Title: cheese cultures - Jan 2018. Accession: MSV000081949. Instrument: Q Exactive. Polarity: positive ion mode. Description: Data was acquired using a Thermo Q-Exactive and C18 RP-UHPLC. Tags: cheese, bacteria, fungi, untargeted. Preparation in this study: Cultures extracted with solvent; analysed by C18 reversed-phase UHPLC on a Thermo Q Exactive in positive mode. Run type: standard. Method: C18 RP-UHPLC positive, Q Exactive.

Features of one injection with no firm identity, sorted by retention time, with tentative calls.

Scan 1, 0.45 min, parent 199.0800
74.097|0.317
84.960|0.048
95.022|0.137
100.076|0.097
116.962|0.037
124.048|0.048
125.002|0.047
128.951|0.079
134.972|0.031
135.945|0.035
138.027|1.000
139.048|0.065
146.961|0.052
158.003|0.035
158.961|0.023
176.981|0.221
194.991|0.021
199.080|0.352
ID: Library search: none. No formula scored well.

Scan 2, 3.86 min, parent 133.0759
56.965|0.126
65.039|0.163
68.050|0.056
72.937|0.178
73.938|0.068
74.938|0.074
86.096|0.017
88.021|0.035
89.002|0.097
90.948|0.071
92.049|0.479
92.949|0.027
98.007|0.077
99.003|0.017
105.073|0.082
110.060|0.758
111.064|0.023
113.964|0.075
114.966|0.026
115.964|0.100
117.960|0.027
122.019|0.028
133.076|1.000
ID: Tentative composition C8H9N2+. This spectrum alone may not be enough to confirm it.

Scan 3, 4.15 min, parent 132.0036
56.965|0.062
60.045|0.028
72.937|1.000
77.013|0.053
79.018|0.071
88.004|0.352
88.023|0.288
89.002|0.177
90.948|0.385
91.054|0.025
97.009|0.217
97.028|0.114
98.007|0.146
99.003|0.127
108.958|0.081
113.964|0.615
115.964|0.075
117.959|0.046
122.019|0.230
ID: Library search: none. No formula scored well.

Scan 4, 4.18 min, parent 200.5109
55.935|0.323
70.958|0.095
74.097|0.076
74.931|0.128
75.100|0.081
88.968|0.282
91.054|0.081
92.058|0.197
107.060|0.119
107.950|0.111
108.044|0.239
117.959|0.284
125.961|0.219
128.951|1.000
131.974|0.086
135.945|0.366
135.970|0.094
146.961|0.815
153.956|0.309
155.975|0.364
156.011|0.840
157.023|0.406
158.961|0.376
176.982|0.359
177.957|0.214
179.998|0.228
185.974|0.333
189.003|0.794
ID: Reads as inorganic or metal-containing ion. (p = 0.80)

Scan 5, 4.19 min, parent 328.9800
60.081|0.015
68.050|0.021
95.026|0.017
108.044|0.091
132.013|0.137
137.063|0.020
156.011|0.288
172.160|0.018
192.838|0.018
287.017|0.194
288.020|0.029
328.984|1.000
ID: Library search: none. No formula scored well.

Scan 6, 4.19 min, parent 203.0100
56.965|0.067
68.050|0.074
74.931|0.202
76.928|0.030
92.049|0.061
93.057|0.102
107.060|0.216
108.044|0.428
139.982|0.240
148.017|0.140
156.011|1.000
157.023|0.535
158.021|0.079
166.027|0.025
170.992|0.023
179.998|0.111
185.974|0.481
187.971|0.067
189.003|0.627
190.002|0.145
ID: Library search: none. No formula scored well.

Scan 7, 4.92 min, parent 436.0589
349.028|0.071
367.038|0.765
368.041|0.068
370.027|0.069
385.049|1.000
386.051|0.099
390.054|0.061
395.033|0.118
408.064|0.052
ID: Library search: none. No formula scored well.

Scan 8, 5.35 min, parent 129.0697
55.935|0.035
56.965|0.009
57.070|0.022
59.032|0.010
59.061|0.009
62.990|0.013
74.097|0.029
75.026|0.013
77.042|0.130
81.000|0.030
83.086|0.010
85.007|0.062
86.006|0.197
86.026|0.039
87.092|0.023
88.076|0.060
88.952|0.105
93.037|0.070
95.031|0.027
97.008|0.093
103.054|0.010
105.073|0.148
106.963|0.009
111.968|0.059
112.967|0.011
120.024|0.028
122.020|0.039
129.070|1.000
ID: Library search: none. No formula scored well.
